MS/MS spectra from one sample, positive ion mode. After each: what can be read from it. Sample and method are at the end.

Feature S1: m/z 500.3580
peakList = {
    81.070: (178, "C6H9+"),
    107.086: (193, "C8H11+"),
    126.022: 272,
    159.117: (180, "C12H15+"),
    319.242: 290,
    337.252: (471, "C24H33O+"),
    429.300: (999, "C27H41O4+ (H9NO3 lost)"),
    430.303: 354,
    447.310: (506, "C27H43O5+ (2 H2O + NH3 lost)"),
    464.282: 220
}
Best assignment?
Likely formula C27H46O7 ([M+NH4]+, ion C27H50NO7+). Estimated probability 0.78. tR 245 s.
Ranked candidates for C27H46O7 [M+NH4]+: CC(CCC(=O)O)C1CCC2C3C(O)CC4CC(OCC(O)CO)CCC4(C)C3CC(O)C12C: 0.19; CC(CCC(=O)C(O)C(O)CO)C1CCC2C3C(O)CC4CC(O)CCC4(C)C3CC(O)C12C: 0.08; CC(CCC(O)C(C)C(=O)O)C1CCC2C3C(O)C(O)C4CC(O)CCC4(C)C3CC(O)C12C: 0.08; CC(CCC(=O)OCC(O)CO)C1CCC2C3C(O)CC4CC(O)CCC4(C)C3CC(O)C12C (in silico): 0.04; something else: 0.61

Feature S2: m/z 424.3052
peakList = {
    245.153: 146,
    253.158: 120,
    271.169: 308,
    317.226: 144,
    335.237: (418, "C24H31O+ (H11NO4 lost)"),
    336.240: 117,
    353.247: (999, "C24H33O2+ (H9NO3 lost)"),
    354.250: 289,
    371.258: (390, "C24H35O3+ (2 H2O + NH3 lost)"),
    389.268: (246, "C24H37O4+ (H2O + NH3 lost)")
}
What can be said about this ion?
[M+NH4]+ of C24H38O5; best candidate, uncertain: 7-Ketodeoxycholic acid, CC(CCC(=O)O)C1CCC2C3C(=O)CC4CC(O)CCC4(C)C3CC(O)C12C. Estimated probability 0.67. tR 240 s.
Ranked candidates for C24H38O5 [M+NH4]+: 7-Ketodeoxycholic acid, CC(CCC(=O)O)C1CCC2C3C(=O)CC4CC(O)CCC4(C)C3CC(O)C12C: 0.67; something else: 0.33

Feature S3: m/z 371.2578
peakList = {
    159.117: (141, "C12H15+"),
    197.133: (135, "C15H17+"),
    211.148: (149, "C16H19+"),
    317.226: (142, "C24H29+ (3 H2O lost)"),
    335.237: (536, "C24H31O+ (2 H2O lost)"),
    336.240: 160,
    353.247: (999, "C24H33O2+ (H2O lost)"),
    354.250: 322,
    355.263: 210,
    371.258: (664, "C24H35O3+ (precursor)")
}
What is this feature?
Likely formula C24H38O5 ([M+H-2H2O]+, ion C24H35O3+). Likely class: Steroids and steroid derivatives. Estimated probability 0.77. tR 242 s.
Ranked candidates for C24H38O5 [M+H-2H2O]+: CC(CCC(=O)O)C1CCC2C3C(=CC(O)C12C)C1(C)CCC(O)CC1CC3O: 0.12; CC(CCC(=O)O)C1CCC2C3C(=O)C(O)C4CC(O)CCC4(C)C3CCC12C: 0.10; CC(CCC(=O)O)C1CCC2C3C(O)C=C4CC(O)CCC4(C)C3C(O)CC12C: 0.03; something else: 0.75

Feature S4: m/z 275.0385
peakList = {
    91.054: (121, "C7H7+"),
    115.054: 12,
    129.070: (202, "C10H9+"),
    130.073: 17,
    158.976: (999, "C7H5Cl2+"),
    159.979: 77,
    160.973: 367,
    196.992: 19,
    275.039: (104, "C16H13Cl2+ (precursor)")
}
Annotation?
Best ion formula, uncertain: C16H13Cl2+. Estimated probability 0.80. tR 229 s.

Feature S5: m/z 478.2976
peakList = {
    104.107: (218, "C5H14NO+"),
    184.074: 47,
    345.217: 44,
    346.220: 28,
    380.331: (999, "C27H42N+ (H2O4S lost)"),
    381.334: 294,
    382.347: (86, "C27H44N+ (O4S lost)"),
    398.341: (359, "C27H44NO+ (SO3 lost)"),
    399.345: 124,
    478.298: (599, "C27H44NO4S+ (precursor)")
}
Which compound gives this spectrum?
Best ion formula, uncertain: C27H44NO4S+. Estimated probability 0.63. tR 221 s.

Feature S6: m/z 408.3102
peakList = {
    107.085: (97, "C8H11+"),
    145.101: (93, "C11H13+"),
    147.117: (83, "C11H15+"),
    159.117: (92, "C12H15+"),
    213.164: (123, "C16H21+"),
    319.242: (80, "C24H31+ (H11NO4 lost)"),
    337.252: (138, "C24H33O+ (H9NO3 lost)"),
    355.263: (999, "C24H35O2+ (2 H2O + NH3 lost)"),
    356.266: 297,
    373.273: (178, "C24H37O3+ (H2O + NH3 lost)")
}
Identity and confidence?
Tentatively 7alpha-hydroxy-3-oxo-5beta-cholan-24-oate, CC(CCC(=O)O)C1CCC2C3C(O)CC4CC(=O)CCC4(C)C3CCC12C or a related isomer (C24H38O4, [M+NH4]+). Estimated probability 0.68. tR 227 s.
Ranked candidates for C24H38O4 [M+NH4]+: Apocholic acid, CC(CCC(=O)O)C1CCC2=C3CCC4CC(O)CCC4(C)C3CC(O)C21C: 0.30; 7alpha-hydroxy-3-oxo-5beta-cholan-24-oate, CC(CCC(=O)O)C1CCC2C3C(O)CC4CC(=O)CCC4(C)C3CCC12C: 0.12; something else: 0.58

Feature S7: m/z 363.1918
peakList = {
    192.066: (108, "C10H10NO3+"),
    229.133: (165, "C14H17N2O+"),
    238.107: (858, "C12H16NO4+"),
    239.110: 106,
    257.128: (854, "C15H17N2O2+"),
    258.132: 149,
    299.139: (999, "C17H19N2O3+ (C2H8O2 lost)"),
    300.142: 235,
    317.150: (149, "C17H21N2O4+ (C2H6O lost)"),
    363.192: (106, "C19H27N2O5+ (precursor)")
}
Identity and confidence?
Likely formula C19H26N2O5 ([M+H]+, ion C19H27N2O5+). This scan alone may not settle the call. Estimated probability 0.73. tR 216 s.

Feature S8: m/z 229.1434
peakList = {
    81.070: (254, "C6H9+"),
    119.086: (174, "C9H11+"),
    121.101: (251, "C9H13+"),
    123.117: (182, "C9H15+"),
    147.117: (980, "C11H15+ (CH6O4 lost)"),
    157.101: (166, "C12H13+ (H8O4 lost)"),
    165.127: (459, "C11H17O+ (CH2O2 + H2O lost)"),
    175.112: (197, "C12H15O+ (3 H2O lost)"),
    195.138: 384,
    229.143: (999, "C12H21O4+ (precursor)")
}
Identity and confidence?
A weak lead: FA 12:2;O2, C12H20O4, [M+H]+. Estimated probability 0.67. tR 219 s.

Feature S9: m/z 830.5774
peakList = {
    307.241: (274, "C23H31+"),
    325.252: (280, "C23H33O+"),
    335.236: (147, "C24H31O+"),
    353.247: (972, "C24H33O2+"),
    354.250: 218,
    371.258: (495, "C24H35O3+"),
    389.268: (794, "C24H37O4+"),
    390.272: 232,
    407.279: (999, "C24H39O5+"),
    408.282: 245
}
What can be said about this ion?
[2M+NH4]+ of C24H38O5, probably 3-alpha-7-beta-12-keto, CC(CCC(=O)O)C1CCC2C3C(O)CC4CC(O)CCC4(C)C3CC(=O)C12C. Another ion of the same compound would help confirm this. Estimated probability 0.70. tR 220 s.

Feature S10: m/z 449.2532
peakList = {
    155.085: (237, "C12H11+"),
    157.101: (406, "C12H13+"),
    159.117: (351, "C12H15+"),
    183.117: (999, "C14H15+"),
    185.133: (261, "C14H17+"),
    209.133: (507, "C16H17+"),
    233.132: (340, "C18H17+"),
    251.143: 475,
    269.153: (324, "C18H21O2+"),
    414.300: 240
}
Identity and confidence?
Tentatively CCC(C)(C)C(=O)OC1CC(C(=O)O)C=C2C=CC(C)C(CCC3CC(O)CC(=O)O3)C21 or a related isomer (C25H36O7, [M+H]+). Estimated probability 0.50. tR 241 s.
Ranked candidates for C25H36O7 [M+H]+: CCC(C)(C)C(=O)OC1CC(C(=O)O)C=C2C=CC(C)C(CCC3CC(O)CC(=O)O3)C21: 0.26; CCC(C)(C)C(=O)OC1(C(=O)O)CC=CC2=CCC(C)C(CCC3CC(O)CC(=O)O3)C21: 0.05; something else: 0.69

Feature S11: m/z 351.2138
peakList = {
    81.070: (285, "C6H9+"),
    95.085: (122, "C7H11+"),
    155.086: (138, "C12H11+"),
    157.101: (599, "C12H13+"),
    169.101: (183, "C13H13+"),
    183.117: (148, "C14H15+"),
    195.117: (180, "C15H15+"),
    209.133: (140, "C16H17+"),
    221.132: 123,
    351.214: (999, "C18H32NaO5+ (precursor)")
}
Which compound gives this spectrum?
Best ion formula, uncertain: C18H32NaO5+. Another ion of the same compound would help confirm this. Estimated probability 0.72. tR 224 s.

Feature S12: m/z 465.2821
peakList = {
    81.070: (261, "C6H9+"),
    95.085: (280, "C7H11+"),
    145.101: (240, "C11H13+"),
    157.101: (427, "C12H13+"),
    159.117: (239, "C12H15+"),
    183.117: (568, "C14H15+"),
    209.132: (360, "C16H17+"),
    251.143: (331, "C18H19O+"),
    269.153: 352,
    465.282: (999, "C24H42NaO7+ (precursor)")
}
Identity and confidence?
Best ion formula, uncertain: C24H42NaO7+. Another ion of the same compound would help confirm this. Estimated probability 0.55. tR 246 s.

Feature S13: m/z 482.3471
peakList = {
    157.101: (999, "C12H13+"),
    162.112: (547, "C7H16NO3+"),
    181.101: (361, "C14H13+"),
    203.107: (292, "C13H15O2+"),
    221.132: (707, "C17H17+"),
    249.127: (389, "C18H17O+"),
    267.138: 604,
    393.278: (416, "C27H37O2+ (H11NO4 lost)"),
    411.289: (570, "C27H39O3+ (H9NO3 lost)"),
    429.299: (379, "C27H41O4+ (2 H2O + NH3 lost)")
}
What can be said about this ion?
Best ion formula, uncertain: C27H48NO6+. Estimated probability 0.82. tR 245 s.

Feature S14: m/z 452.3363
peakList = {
    157.101: (465, "C12H13+"),
    171.117: (758, "C13H15+"),
    189.127: (616, "C13H17O+"),
    197.133: (573, "C15H17+"),
    199.148: (685, "C15H19+"),
    223.148: (695, "C17H19+"),
    231.174: (834, "C16H23O+"),
    307.242: (560, "C23H31+"),
    325.252: (999, "C23H33O+"),
    343.263: (463, "C23H35O2+")
}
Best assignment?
Likely formula C26H42O5 ([M+NH4]+, ion C26H46NO5+). Estimated probability 0.82. tR 243 s.

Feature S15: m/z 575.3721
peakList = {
    126.022: (734, "C2H8NO3S+"),
    145.101: (400, "C11H13+"),
    159.117: (275, "C12H15+"),
    227.179: (198, "C17H23+"),
    250.111: (179, "C10H20NO4S+"),
    253.195: (263, "C19H25+"),
    379.299: 443,
    504.314: (999, "C29H46NO4S+ (H9NO3 lost)"),
    505.317: 339,
    522.325: (216, "C29H48NO5S+ (2 H2O + NH3 lost)")
}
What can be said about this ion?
Tentatively CC(CCCC(C)C1CCC2C3C(O)CC4CC(O)CCC4(C)C3CC(O)C12C)C(=O)NCCS(=O)(=O)O or a related isomer (C29H51NO7S, [M+NH4]+). Estimated probability 0.52. tR 249 s.
Ranked candidates for C29H51NO7S [M+NH4]+: CC(CCCC(C)C1CCC2C3C(O)CC4CC(O)CCC4(C)C3CC(O)C12C)C(=O)NCCS(=O)(=O)O: 0.25; something else: 0.75

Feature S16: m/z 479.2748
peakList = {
    123.055: (999, "C6H7N2O+"),
    255.097: (772, "C11H15N2O5+"),
    286.216: (501, "C19H28NO+"),
    330.206: (576, "C20H28NO3+"),
    337.252: (268, "C24H33O+"),
    347.233: (311, "C20H31N2O3+"),
    418.258: (796, "C24H36NO5+ (CH3NO2 lost)"),
    419.262: 251,
    426.299: 345,
    462.248: (273, "C25H36NO7+ (NH3 lost)")
}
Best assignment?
Best ion formula, uncertain: C25H39N2O7+. Estimated probability 0.88. tR 244 s.

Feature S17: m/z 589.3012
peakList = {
    289.155: (321, "C16H21N2O3+"),
    299.139: (277, "C17H19N2O3+"),
    301.154: (224, "C17H21N2O3+"),
    333.183: (431, "C21H23N3O+•"),
    346.191: (735, "C22H24N3O+"),
    348.207: (621, "C22H26N3O+"),
    406.212: (460, "C24H28N3O3+"),
    464.217: (999, "C26H30N3O5+"),
    465.224: 655,
    466.231: 363
}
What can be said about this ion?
Likely formula C33H40N4O6 ([M+H]+, ion C33H41N4O6+). Estimated probability 0.81. tR 224 s.
Ranked candidates for C33H40N4O6 [M+H]+: CC=C1C(=CC2=NC(=Cc3[nH]c(CC4NC(=O)C(CC)=C4C)c(C)c3CCC(=O)O)C(CCC(=O)O)=C2C)NC(=O)C1C (in silico): 0.10; something else: 0.90

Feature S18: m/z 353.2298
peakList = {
    81.070: (89, "C6H9+"),
    95.085: (60, "C7H11+"),
    105.070: (46, "C8H9+"),
    107.085: (49, "C8H11+"),
    133.101: (55, "C10H13+"),
    145.101: (73, "C11H13+"),
    147.117: (53, "C11H15+"),
    157.101: (41, "C12H13+"),
    159.117: (73, "C12H15+"),
    353.229: (999, "C18H34NaO5+ (precursor)")
}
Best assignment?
Best ion formula, uncertain: C18H34NaO5+. This scan alone may not settle the call. Estimated probability 0.73. tR 249 s.

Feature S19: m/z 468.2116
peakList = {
    76.039: (368, "C2H6NO2+"),
    81.070: (257, "C6H9+"),
    287.139: (335, "C16H19N2O3+"),
    299.139: (274, "C17H19N2O3+"),
    320.245: 287,
    338.256: 516,
    343.129: (228, "C18H19N2O5+"),
    408.191: (482, "C23H26N3O4+ (C2H4O2 lost)"),
    413.288: 590,
    468.212: (999, "C25H30N3O6+ (precursor)")
}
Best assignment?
Likely formula C25H29N3O6 ([M+H]+, ion C25H30N3O6+). Likely class: Tetrapyrroles and derivatives. This scan alone may not settle the call. Estimated probability 0.89. tR 233 s.

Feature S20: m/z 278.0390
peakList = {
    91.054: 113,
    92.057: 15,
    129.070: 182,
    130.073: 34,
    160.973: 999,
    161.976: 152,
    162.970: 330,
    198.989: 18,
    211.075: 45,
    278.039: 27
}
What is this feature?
Reads as inorganic or metal-containing ion. Estimated probability 0.80. tR 230 s.

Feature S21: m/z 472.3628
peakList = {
    81.070: (154, "C6H9+"),
    95.085: (127, "C7H11+"),
    107.086: (127, "C8H11+"),
    145.086: (318, "C7H13O3+"),
    253.195: (193, "C19H25+"),
    365.283: 127,
    383.294: (167, "C26H39O2+ (H11NO4 lost)"),
    401.305: (999, "C26H41O3+ (H9NO3 lost)"),
    402.308: 316,
    419.315: (417, "C26H43O4+ (2 H2O + NH3 lost)")
}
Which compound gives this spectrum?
Likely formula C26H46O6 ([M+NH4]+, ion C26H50NO6+). Likely class: Steroids and steroid derivatives. Estimated probability 0.88. tR 231 s.
Ranked candidates for C26H46O6 [M+NH4]+: 27-Norcholestanehexol, CC(CCC(O)C(O)CO)C1CCC2C3C(O)CC4CC(O)CCC4(C)C3CC(O)C12C: 0.44; something else: 0.56

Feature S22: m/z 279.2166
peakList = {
    67.055: (134, "C5H7+"),
    81.070: (207, "C6H9+"),
    85.101: (342, "C6H13+"),
    89.060: (999, "C4H9O2+"),
    95.085: (195, "C7H11+"),
    133.086: (277, "C6H13O3+"),
    136.112: 155,
    162.970: 178,
    195.123: (92, "C8H19O5+ (C6H12 lost)"),
    221.132: 106
}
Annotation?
Likely formula C14H30O5 ([M+H]+, ion C14H31O5+). Estimated probability 0.90. tR 240 s.
Ranked candidates for C14H30O5 [M+H]+: 2-[2-[2-(2-hexoxyethoxy)ethoxy]ethoxy]ethanol, CCCCCCOCCOCCOCCOCCO (in silico): 0.12; 2-[2-[2-[2-(4-methylpentoxy)ethoxy]ethoxy]ethoxy]ethanol, CC(C)CCCOCCOCCOCCOCCO: 0.10; 2-[2-[2-[2-(3-methylpentoxy)ethoxy]ethoxy]ethoxy]ethanol, CCC(C)CCOCCOCCOCCOCCO: 0.05; something else: 0.73

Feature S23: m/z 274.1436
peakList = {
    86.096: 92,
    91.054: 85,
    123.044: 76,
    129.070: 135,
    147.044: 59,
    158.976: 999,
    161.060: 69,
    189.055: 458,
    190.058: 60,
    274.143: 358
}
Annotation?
Best ion formula, uncertain: C16H20NO3+. Some main peaks are unassigned, so the spectrum may be mixed. tR 232 s.

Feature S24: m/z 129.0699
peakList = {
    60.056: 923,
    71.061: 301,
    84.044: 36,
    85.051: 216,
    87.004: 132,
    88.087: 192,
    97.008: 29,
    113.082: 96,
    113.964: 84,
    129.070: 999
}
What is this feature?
Ion formula C10H9+; adduct and structure open. Possibly formed in the source. Some main peaks are unassigned, so the spectrum may be mixed. tR 232 s.

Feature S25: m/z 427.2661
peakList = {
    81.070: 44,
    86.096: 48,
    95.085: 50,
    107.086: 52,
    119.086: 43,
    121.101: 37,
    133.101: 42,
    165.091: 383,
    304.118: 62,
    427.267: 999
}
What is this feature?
Fragments with one fitting formula: 165.091 C10H13O2+, 133.101 C10H13+, 121.101 C9H13+, 119.086 C9H11+, 107.086 C8H11+, 95.085 C7H11+, 86.096 C5H12N+, 81.070 C6H9+. tR 223 s.

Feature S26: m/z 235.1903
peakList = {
    57.070: (79, "C4H9+"),
    69.070: (108, "C5H9+"),
    85.101: (569, "C6H13+"),
    86.105: 46,
    89.060: (999, "C4H9O2+"),
    90.063: 51,
    93.070: 29,
    107.070: 37,
    133.086: (172, "C6H13O3+"),
    151.097: (193, "C6H15O4+ (C6H12 lost)")
}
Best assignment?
[M+H]+ of C12H26O4; best candidate, uncertain: 2-[2-(2-hexoxyethoxy)ethoxy]ethanol, CCCCCCOCCOCCOCCO. Estimated probability 0.55. tR 236 s.
Ranked candidates for C12H26O4 [M+H]+: 2-[2-(2-hexoxyethoxy)ethoxy]ethanol, CCCCCCOCCOCCOCCO: 0.55; 2-[2-[2-(4-methylpentoxy)ethoxy]ethoxy]ethanol, CC(C)CCCOCCOCCOCCO: 0.11; CCC(C)CCOCCOCCOCCO (in silico): 0.03; something else: 0.31

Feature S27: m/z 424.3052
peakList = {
    197.133: (203, "C15H17+"),
    213.164: (352, "C16H21+"),
    243.138: 277,
    307.242: (491, "C23H31+"),
    325.252: (331, "C23H33O+ (CH9NO4 lost)"),
    335.236: (227, "C24H31O+ (H11NO4 lost)"),
    353.247: (999, "C24H33O2+ (H9NO3 lost)"),
    354.250: 281,
    371.258: (422, "C24H35O3+ (2 H2O + NH3 lost)"),
    389.268: (509, "C24H37O4+ (H2O + NH3 lost)")
}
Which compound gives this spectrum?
[M+NH4]+ of C24H38O5, probably 3-alpha-7-beta-12-keto, CC(CCC(=O)O)C1CCC2C3C(O)CC4CC(O)CCC4(C)C3CC(=O)C12C. Estimated probability 0.79. tR 218 s.
Ranked candidates for C24H38O5 [M+NH4]+: 3-alpha-7-beta-12-keto, CC(CCC(=O)O)C1CCC2C3C(O)CC4CC(O)CCC4(C)C3CC(=O)C12C: 0.79; something else: 0.21

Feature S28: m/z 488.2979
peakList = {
    81.070: (59, "C6H9+"),
    95.085: (54, "C7H11+"),
    107.085: (72, "C8H11+"),
    109.101: (76, "C8H13+"),
    121.101: (49, "C9H13+"),
    133.101: (55, "C10H13+"),
    398.313: 43,
    413.266: (107, "C24H38NaO4+ (C2H5NO2 lost)"),
    470.288: (64, "C26H41NNaO5+ (H2O lost)"),
    488.298: (999, "C26H43NNaO6+ (precursor)")
}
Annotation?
Best ion formula, uncertain: C26H43NNaO6+. Estimated probability 0.57. tR 236 s.

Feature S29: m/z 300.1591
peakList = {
    69.070: (167, "C5H9+"),
    86.096: (290, "C5H12N+"),
    112.076: (886, "C6H10NO+"),
    169.065: (451, "C12H9O+"),
    173.060: (121, "C11H9O2+"),
    187.075: (192, "C12H11O2+"),
    197.060: (186, "C13H9O2+"),
    215.070: (999, "C13H11O3+ (C5H11N lost)"),
    216.073: 147,
    300.159: (557, "C18H22NO3+ (precursor)")
}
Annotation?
[M+H]+ of C18H21NO3; best candidate, uncertain: O=C(C=CC=CC=Cc1ccc(O)c(O)c1)N1CCCCC1. Estimated probability 0.56. tR 239 s.
Ranked candidates for C18H21NO3 [M+H]+: O=C(C=CC=CC=Cc1ccc(O)c(O)c1)N1CCCCC1: 0.56; something else: 0.44

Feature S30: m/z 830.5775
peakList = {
    271.169: (236, "C18H23O2+"),
    317.226: (130, "C24H29+"),
    335.237: (390, "C24H31O+"),
    353.247: (999, "C24H33O2+"),
    354.250: 241,
    371.258: (369, "C24H35O3+"),
    389.268: (551, "C24H37O4+"),
    390.272: 141,
    407.279: (156, "C24H39O5+"),
    424.305: (137, "C24H42NO5+")
}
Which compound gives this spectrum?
[2M+NH4]+ of C24H38O5; best candidate, uncertain: 3-alpha-7-beta-12-keto, CC(CCC(=O)O)C1CCC2C3C(O)CC4CC(O)CCC4(C)C3CC(=O)C12C. Likely class: Steroids and steroid derivatives. Another ion of the same compound would help confirm this. Estimated probability 0.70. tR 242 s.

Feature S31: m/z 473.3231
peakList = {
    81.070: (404, "C6H9+"),
    93.070: (221, "C7H9+"),
    95.086: (282, "C7H11+"),
    107.086: (212, "C8H11+"),
    109.101: (239, "C8H13+"),
    119.086: (173, "C9H11+"),
    121.101: (239, "C9H13+"),
    133.101: (186, "C10H13+"),
    159.117: (194, "C12H15+"),
    473.323: (999, "C27H46NaO5+ (precursor)")
}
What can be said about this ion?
Likely formula C27H46O5 ([M+Na]+, ion C27H46NaO5+). This scan alone may not settle the call. Estimated probability 0.85. tR 248 s.

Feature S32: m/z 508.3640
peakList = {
    81.070: (139, "C6H9+"),
    95.086: (127, "C7H11+"),
    100.076: (999, "C5H10NO+"),
    101.060: (135, "C5H9O2+"),
    107.086: (127, "C8H11+"),
    118.086: (280, "C5H12NO2+"),
    133.061: 160,
    200.128: (142, "C10H18NO3+"),
    337.252: 239,
    454.331: (413, "C29H44NO3+ (3 H2O lost)")
}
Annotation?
Tentatively Val-CA, CC(C)C(NC(=O)CCC(C)C1CCC2C3C(O)CC4CC(O)CCC4(C)C3CC(O)C12C)C(=O)O or a related isomer (C29H49NO6, [M+H]+). Estimated probability 0.69. tR 244 s.

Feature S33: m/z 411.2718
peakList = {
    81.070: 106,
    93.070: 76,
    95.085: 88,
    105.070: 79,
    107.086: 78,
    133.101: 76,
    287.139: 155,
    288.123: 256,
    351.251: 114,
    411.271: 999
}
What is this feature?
Losses from the precursor: C2H4O2 to 351.251. Fragments with one fitting formula: 133.101 C10H13+, 107.086 C8H11+, 105.070 C8H9+, 95.085 C7H11+, 93.070 C7H9+, 81.070 C6H9+. tR 217 s.

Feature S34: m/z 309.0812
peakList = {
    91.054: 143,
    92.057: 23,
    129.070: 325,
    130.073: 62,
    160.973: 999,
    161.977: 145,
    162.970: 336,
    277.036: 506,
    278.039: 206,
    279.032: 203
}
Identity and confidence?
Fragments with one fitting formula: 91.054 C7H7+. tR 233 s.

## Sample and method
Organism or sample type: Homo sapiens
Instrument: Q Exactive
Sample: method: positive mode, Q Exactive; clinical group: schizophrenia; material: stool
Dataset: Schizophrenia and aging study
